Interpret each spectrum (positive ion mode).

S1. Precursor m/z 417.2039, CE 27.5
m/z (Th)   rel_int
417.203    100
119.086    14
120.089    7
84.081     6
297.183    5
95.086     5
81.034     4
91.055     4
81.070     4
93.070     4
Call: Small ions: 119.086 C9H11+, 93.070 C7H9+, 91.055 C7H7+, 81.070 C6H9+. No confident formula. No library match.

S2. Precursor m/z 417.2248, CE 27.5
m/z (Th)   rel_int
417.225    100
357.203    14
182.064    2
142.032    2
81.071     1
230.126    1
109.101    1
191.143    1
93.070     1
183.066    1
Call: C22H34NaO6+; most likely C22H34O6 as [M+Na]+. No structure assigned.
Ranked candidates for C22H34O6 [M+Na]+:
- 18% CC(=O)OC1CC(C)C2(CCC3(CC(=O)OC3O)O2)C2(C)CCCC(C)(C)C12
- 82% something else
Assigned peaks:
- 417.225 C22H34NaO6+ precursor
- 357.203 C20H30NaO4+ (C2H4O2 lost)
- 191.143 C13H19O+
- 109.101 C8H13+
- 93.070 C7H9+
- 81.071 C6H9+

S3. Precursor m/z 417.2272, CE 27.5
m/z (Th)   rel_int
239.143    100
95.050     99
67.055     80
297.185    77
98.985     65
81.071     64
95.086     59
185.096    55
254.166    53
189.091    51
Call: Small ions: 95.086 C7H11+, 95.050 C6H7O+, 81.071 C6H9+. No confident formula. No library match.

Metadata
Organism listed for the study: Leonurus japonicus
Acquired on: Q Exactive
Study: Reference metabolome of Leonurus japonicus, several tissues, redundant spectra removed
